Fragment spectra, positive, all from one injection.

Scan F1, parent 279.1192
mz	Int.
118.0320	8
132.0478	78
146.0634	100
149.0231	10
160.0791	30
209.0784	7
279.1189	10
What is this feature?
Ranked ion formulas (unconfirmed): C11H23N2O2S2+ 0.48. Retention 195 s.

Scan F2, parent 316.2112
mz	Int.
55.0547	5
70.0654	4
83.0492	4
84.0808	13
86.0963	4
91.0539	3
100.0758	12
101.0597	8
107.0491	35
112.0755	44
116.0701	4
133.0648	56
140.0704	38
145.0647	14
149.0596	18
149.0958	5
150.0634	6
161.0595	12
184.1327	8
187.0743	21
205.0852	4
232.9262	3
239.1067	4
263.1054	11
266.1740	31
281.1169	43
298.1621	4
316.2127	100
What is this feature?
Ion C16H30NO5+, likely [M+H]+ of C16H29NO5; structure open. This scan alone may not settle the call. Retention 196 s.
Annotated peaks: 316.2127: C16H30NO5+ precursor; 266.1740: C15H24NO3+; 184.1327: C10H18NO2+; 161.0595: C10H9O2+; 149.0958: C10H13O+; 149.0596: C9H9O2+; 145.0647: C10H9O+; 140.0704: C7H10NO2+; 133.0648: C9H9O+; 116.0701: C5H10NO2+; 112.0755: C6H10NO+; 107.0491: C7H7O+; 101.0597: C5H9O2+; 100.0758: C5H10NO+; 91.0539: C7H7+; 86.0963: C5H12N+; 84.0808: C5H10N+; 83.0492: C5H7O+; 70.0654: C4H8N+; 55.0547: C4H7+

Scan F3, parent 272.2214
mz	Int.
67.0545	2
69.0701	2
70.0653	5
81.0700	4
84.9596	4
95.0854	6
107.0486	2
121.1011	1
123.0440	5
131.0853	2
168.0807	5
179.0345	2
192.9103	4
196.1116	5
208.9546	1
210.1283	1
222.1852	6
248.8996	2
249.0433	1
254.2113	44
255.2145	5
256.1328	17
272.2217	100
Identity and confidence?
[M+H]+ of C15H29NO3; a weak lead is COC(=O)CCCCCCCC1CCC(O)C(C)N1 or something close to it. Retention 197 s.
Candidates for C15H29NO3 [M+H]+, with the chance of each: COC(=O)CCCCCCCC1CCC(O)C(C)N1, p=0.41; other, p=0.59
Annotated peaks: 272.2217: C15H30NO3+ precursor; 254.2113: C15H28NO2+; 222.1852: C14H24NO+; 131.0853: C10H11+; 123.0440: C7H7O2+; 107.0486: C7H7O+; 95.0854: C7H11+; 81.0700: C6H9+; 70.0653: C4H8N+; 67.0545: C5H7+

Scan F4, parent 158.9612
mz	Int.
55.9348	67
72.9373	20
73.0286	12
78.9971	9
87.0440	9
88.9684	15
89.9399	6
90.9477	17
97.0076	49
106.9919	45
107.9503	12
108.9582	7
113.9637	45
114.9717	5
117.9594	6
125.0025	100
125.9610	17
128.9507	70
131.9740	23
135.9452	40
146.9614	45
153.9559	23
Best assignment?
Likely inorganic or metal-containing ion. Retention 197 s.

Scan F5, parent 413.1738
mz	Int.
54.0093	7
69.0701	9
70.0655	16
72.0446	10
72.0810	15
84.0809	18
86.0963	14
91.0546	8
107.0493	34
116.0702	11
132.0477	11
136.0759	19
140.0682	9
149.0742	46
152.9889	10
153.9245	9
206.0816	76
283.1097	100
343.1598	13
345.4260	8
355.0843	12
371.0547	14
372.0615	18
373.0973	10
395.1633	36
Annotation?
Ion C19H29N2O6S+, likely [M+H]+ of C19H28N2O6S; structure open. This scan alone may not settle the call. Retention 197 s.
Candidates for C19H28N2O6S [M+H]+, with the chance of each: CC(C)(CO)C(O)C(=O)NCCC(=O)NCCSC(=O)Cc1ccc(O)cc1 (in silico), p=0.15; other, p=0.85
Annotated peaks: 395.1633: C19H27N2O5S+; 283.1097: C13H19N2O3S+; 206.0816: C11H12NO3+; 149.0742: C5H13N2OS+; 136.0759: C8H10NO+; 132.0477: C5H10NOS+; 116.0702: C5H10NO2+; 107.0493: C7H7O+; 91.0546: C7H7+; 86.0963: C5H12N+; 84.0809: C5H10N+; 72.0810: C4H10N+; 72.0446: C3H6NO+; 70.0655: C4H8N+; 69.0701: C5H9+

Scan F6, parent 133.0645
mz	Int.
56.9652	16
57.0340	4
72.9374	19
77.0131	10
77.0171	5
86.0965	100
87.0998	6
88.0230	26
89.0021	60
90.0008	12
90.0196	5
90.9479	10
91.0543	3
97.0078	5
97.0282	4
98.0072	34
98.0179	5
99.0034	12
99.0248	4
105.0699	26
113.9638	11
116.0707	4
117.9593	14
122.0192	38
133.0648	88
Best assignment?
Losses from the precursor: CO to 105.0699. By mass alone: 105.0699 C8H9+, 86.0965 C5H12N+. Possible markers: 86.0965 (leucine or isoleucine immonium). Retention 197 s.

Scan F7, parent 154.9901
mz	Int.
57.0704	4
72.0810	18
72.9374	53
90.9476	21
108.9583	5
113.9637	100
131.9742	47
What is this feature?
Likely inorganic or metal-containing ion. Retention 198 s.

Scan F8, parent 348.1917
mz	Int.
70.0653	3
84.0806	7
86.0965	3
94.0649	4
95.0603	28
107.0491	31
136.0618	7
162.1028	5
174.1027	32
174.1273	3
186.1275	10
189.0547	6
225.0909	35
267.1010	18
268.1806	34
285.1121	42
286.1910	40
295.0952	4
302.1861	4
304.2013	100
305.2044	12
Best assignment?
Best ion formula, uncertain: C18H26N3O4+. This scan alone may not settle the call. Retention 199 s.
Annotated peaks: 304.2013: C17H26N3O2+; 286.1910: C17H24N3O+; 268.1806: C17H22N3+; 225.0909: C15H13O2+; 189.0547: C11H9O3+; 186.1275: C13H16N+; 174.1027: C10H12N3+; 162.1028: C9H12N3+; 107.0491: C7H7O+; 95.0603: C5H7N2+; 94.0649: C6H8N+; 84.0806: C5H10N+

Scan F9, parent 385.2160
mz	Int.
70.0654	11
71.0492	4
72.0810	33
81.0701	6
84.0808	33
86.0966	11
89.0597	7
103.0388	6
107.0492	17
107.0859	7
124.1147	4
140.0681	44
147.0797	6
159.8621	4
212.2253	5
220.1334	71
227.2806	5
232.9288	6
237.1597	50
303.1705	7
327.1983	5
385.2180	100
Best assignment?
By mass alone: 107.0859 C8H11+, 107.0492 C7H7O+, 103.0388 C4H7O3+, 89.0597 C4H9O2+, 86.0966 C5H12N+, 84.0808 C5H10N+, 81.0701 C6H9+, 72.0810 C4H10N+, 71.0492 C4H7O+, 70.0654 C4H8N+. Possible markers: 86.0966 (leucine or isoleucine immonium), 84.0808 (lysine or pipecolate immonium), 70.0654 (proline immonium). Retention 199 s.

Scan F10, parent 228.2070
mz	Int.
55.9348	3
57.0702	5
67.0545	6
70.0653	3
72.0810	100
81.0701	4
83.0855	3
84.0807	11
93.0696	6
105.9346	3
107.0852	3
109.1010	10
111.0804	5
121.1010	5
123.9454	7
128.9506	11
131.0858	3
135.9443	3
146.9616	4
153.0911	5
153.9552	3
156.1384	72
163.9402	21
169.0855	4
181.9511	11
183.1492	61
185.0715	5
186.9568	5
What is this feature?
Best ion formula, uncertain: C12H26N3O+. Retention 199 s.
Annotated peaks: 183.1492: C10H19N2O+; 156.1384: C9H18NO+; 121.1010: C9H13+; 111.0804: C7H11O+; 109.1010: C8H13+; 93.0696: C7H9+; 84.0807: C5H10N+; 81.0701: C6H9+; 72.0810: C4H10N+; 67.0545: C5H7+; 57.0702: C4H9+

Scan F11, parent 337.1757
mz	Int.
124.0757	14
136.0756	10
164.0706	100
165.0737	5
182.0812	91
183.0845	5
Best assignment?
Ion C17H25N2O5+, likely [M+H]+ of C17H24N2O5; structure open. This scan alone may not settle the call. Retention 201 s.
Annotated peaks: 182.0812: C9H12NO3+; 164.0706: C9H10NO2+; 136.0756: C8H10NO+; 124.0757: C7H10NO+

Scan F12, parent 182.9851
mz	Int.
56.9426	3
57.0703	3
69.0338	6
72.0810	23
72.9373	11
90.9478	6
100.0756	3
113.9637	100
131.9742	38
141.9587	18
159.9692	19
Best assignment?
Probably not a sample metabolite as such: iron adduct ion, FeC5H7N2O2+. Retention 202 s.

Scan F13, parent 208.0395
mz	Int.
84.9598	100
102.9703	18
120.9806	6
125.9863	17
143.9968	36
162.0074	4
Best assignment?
Probably not a sample metabolite as such: calcium adduct ion, CaC7H10N3O2+. Retention 202 s.

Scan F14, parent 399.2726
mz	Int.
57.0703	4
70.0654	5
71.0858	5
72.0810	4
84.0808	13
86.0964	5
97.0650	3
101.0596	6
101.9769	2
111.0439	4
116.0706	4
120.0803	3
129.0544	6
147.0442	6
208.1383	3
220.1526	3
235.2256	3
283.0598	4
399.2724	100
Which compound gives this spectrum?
By mass alone: 129.0544 C6H9O3+, 120.0803 C8H10N+, 116.0706 C5H10NO2+, 111.0439 C6H7O2+, 101.0596 C5H9O2+, 97.0650 C6H9O+, 86.0964 C5H12N+, 84.0808 C5H10N+, 72.0810 C4H10N+, 71.0858 C5H11+, 70.0654 C4H8N+, 57.0703 C4H9+. Possible markers: 120.0803 (phenylalanine immonium), 86.0964 (leucine or isoleucine immonium), 84.0808 (lysine or pipecolate immonium). Retention 203 s.

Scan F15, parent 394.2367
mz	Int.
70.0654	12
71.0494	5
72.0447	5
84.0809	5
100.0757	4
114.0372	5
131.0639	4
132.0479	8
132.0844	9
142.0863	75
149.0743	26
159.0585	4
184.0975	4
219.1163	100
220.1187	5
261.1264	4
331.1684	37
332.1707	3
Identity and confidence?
Ranked ion formulas (unconfirmed): C25H32NO3+ 0.66. Top candidate: [M+H]+ of C25H31NO3. Under C25H32NO3+: assigned ions: 331.1684 C23H23O2+, 261.1264 C19H17O+, 219.1163 C17H15+, 142.0863 C7H12NO2+, 100.0757 C5H10NO+, 84.0809 C5H10N+, 72.0447 C3H6NO+, 71.0494 C4H7O+, 70.0654 C4H8N+. Retention 203 s.

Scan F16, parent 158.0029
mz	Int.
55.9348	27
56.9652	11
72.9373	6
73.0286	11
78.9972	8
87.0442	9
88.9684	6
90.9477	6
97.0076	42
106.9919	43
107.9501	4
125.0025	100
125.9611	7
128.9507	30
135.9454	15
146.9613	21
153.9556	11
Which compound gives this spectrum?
Not annotated. Retention 205 s.

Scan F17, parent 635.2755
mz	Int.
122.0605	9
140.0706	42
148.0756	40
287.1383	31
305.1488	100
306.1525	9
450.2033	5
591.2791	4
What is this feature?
By mass alone: 140.0706 C7H10NO2+, 122.0605 C7H8NO+. Ranked ion formulas (unconfirmed): C26H43N4O14+ 0.14. Retention 206 s.

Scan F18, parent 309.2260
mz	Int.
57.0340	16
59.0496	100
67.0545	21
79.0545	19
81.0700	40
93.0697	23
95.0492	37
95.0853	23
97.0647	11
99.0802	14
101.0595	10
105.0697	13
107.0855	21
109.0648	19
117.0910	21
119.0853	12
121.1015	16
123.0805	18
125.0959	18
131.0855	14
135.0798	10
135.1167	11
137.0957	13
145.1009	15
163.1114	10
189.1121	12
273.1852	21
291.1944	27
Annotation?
Ion C15H33O6+, likely [M+H]+ of C15H32O6; structure open. Likely class: Organooxygen compounds. This scan alone may not settle the call. Retention 206 s.
Candidates for C15H32O6 [M+H]+, with the chance of each: PPG (5), CC(O)COC(C)COC(C)COC(C)COC(C)CO, p=0.28; other, p=0.72
Annotated peaks: 163.1114: C11H15O+; 145.1009: C11H13+; 137.0957: C9H13O+; 135.1167: C10H15+; 135.0798: C9H11O+; 131.0855: C10H11+; 125.0959: C8H13O+; 123.0805: C8H11O+; 121.1015: C9H13+; 119.0853: C9H11+; 117.0910: C6H13O2+; 109.0648: C7H9O+; 107.0855: C8H11+; 105.0697: C8H9+; 101.0595: C5H9O2+; 99.0802: C6H11O+; 97.0647: C6H9O+; 95.0853: C7H11+; 95.0492: C6H7O+; 93.0697: C7H9+; 81.0700: C6H9+; 79.0545: C6H7+; 67.0545: C5H7+; 59.0496: C3H7O+; 57.0340: C3H5O+

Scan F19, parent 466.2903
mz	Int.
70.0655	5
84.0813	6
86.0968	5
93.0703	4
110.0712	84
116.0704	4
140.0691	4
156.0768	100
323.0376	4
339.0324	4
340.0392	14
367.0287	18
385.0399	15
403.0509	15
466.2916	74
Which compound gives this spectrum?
Ion C24H40N3O6+, likely [M+H]+ of C24H39N3O6; structure open. Likely class: Carboxylic acids and derivatives. Retention 206 s.
Annotated peaks: 466.2916: C24H40N3O6+ precursor; 156.0768: C6H10N3O2+; 110.0712: C5H8N3+; 86.0968: C5H12N+; 84.0813: C5H10N+; 70.0655: C4H8N+

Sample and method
Organism or sample type: Mus musculus
MS platform: Q Exactive
Study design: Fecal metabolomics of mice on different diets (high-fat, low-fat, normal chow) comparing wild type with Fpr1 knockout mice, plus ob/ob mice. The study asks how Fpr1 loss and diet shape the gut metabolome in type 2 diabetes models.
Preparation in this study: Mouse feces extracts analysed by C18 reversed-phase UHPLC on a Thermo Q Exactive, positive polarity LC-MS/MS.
Genotype: wild type
Medium: normal chow diet
Material: feces
Study: SEED - Fpr1
